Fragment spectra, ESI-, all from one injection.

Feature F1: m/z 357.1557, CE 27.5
{"peaks": {"59.014": [86, "C2H3O2-"], "71.014": [16, "C3H3O2-"], "73.029": [7, "C3H5O2-"], "85.029": [6, "C4H5O2-"], "89.024": [5, "C3H5O3-"], "101.024": [6, "C4H5O3-"], "113.024": [6, "C5H5O3-"], "125.097": [15, "C8H13O-"], "130.087": 34, "131.091": 4, "151.113": [4, "C10H15O-"], "153.092": [100, "C9H13O2-"], "154.096": 6, "167.050": [8, "C12H7O- loss of C5H18O7"], "195.045": [11, "C13H7O2- loss of C4H18O6"], "195.066": [5, "C10H11O4- loss of C7H14O4"], "203.055": 4, "209.118": [46, "C12H17O3- loss of C5H8O5"], "210.068": 6, "225.092": [7, "C15H13O2- loss of C2H12O6"], "227.129": [23, "C12H19O4- loss of C5H6O4"], "313.072": 9, "357.158": [12, "precursor"]}}
Call: Likely formula C17H26O8 ([M-H]-, ion C17H25O8-). (p = 0.78).

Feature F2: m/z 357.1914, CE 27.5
{"peaks": {"125.097": [5, "C8H13O-"], "127.113": [4, "C8H15O-"], "155.107": [4, "C9H15O2-"], "171.103": [24, "C9H15O3- loss of C9H14O4"], "185.118": [4, "C10H17O3- loss of C8H12O4"], "197.118": [14, "C11H17O3- loss of C7H12O4"], "199.097": [8, "C10H15O4- loss of C8H14O3"], "213.114": [10, "C11H17O4- loss of C7H12O3"], "215.129": [100, "C11H19O4- loss of C7H10O3"], "216.132": 7}}
Call: Ion formula probably C18H29O7-. (p = 0.61).

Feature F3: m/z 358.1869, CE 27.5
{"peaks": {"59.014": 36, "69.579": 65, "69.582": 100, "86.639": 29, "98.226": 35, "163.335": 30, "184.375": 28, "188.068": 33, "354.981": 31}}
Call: Ion formula probably C17H28NO7-. Much of the strong signal is not assigned to this ion.

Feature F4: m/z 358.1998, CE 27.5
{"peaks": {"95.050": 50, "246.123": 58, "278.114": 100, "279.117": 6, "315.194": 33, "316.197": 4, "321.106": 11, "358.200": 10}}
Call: Losses from the precursor: HNCO to 315.194. Low-mass fragments fit 95.050 C6H7O-.

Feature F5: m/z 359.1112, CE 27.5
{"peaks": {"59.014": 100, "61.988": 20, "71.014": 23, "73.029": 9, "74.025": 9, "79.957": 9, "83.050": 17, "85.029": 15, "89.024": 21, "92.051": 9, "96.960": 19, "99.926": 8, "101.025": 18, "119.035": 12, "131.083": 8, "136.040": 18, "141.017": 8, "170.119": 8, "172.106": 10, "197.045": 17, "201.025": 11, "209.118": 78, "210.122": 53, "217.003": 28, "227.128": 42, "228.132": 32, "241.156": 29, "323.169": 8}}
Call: Low-mass fragments fit 170.119 C9H16NO2-, 131.083 C5H11N2O2-, 119.035 C4H7O4-, 101.025 C4H5O3-, 92.051 C6H6N-, 89.024 C3H5O3-, 85.029 C4H5O2-, 83.050 C5H7O-, 74.025 C2H4NO2-, 73.029 C3H5O2-, 71.014 C3H3O2-, 59.014 C2H3O2-. Commonly read as 89.024 (lactate), though other structures fit.

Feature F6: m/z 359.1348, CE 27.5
{"peaks": {"59.014": [100, "C2H3O2-"], "71.014": [7, "C3H3O2-"], "96.960": 7, "123.009": 8, "137.061": [52, "C8H9O2-"], "138.032": [12, "C7H6O3-•"], "153.056": [5, "C8H9O3-"], "161.045": [11, "C6H9O5- loss of C10H14O4"], "182.022": 9, "197.045": [24, "C9H9O5- loss of C7H14O4"]}}
Call: Tentatively OCCc1ccc(OC2OC(CO)C(O)C(O)C2O)cc1 or a related isomer (C14H20O7, [M+CH3COO]-). (p = 0.66).
Chance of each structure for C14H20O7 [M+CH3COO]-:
  OCCc1ccc(OC2OC(CO)C(O)C(O)C2O)cc1: 0.66
  none of these: 0.34

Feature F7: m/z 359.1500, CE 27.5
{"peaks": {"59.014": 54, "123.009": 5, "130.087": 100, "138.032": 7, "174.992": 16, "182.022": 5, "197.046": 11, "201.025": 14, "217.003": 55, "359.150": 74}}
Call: Low-mass fragments fit 130.087 C6H12NO2-, 59.014 C2H3O2-.

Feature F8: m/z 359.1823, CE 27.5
{"peaks": {"70.030": [6, "C3H4NO-"], "95.025": [5, "C4H3N2O-"], "113.036": [33, "C4H5N2O2-"], "114.020": [23, "C4H4NO3-"], "131.046": [100, "C4H7N2O3-"], "132.030": [14, "C4H6NO4-"]}}
Call: Likely formula C16H28N2O7 ([M-H]-, ion C16H27N2O7-). (p = 0.90).

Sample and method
Study organism: Rostellularia procumbens
Acquired on: Q Exactive
Project: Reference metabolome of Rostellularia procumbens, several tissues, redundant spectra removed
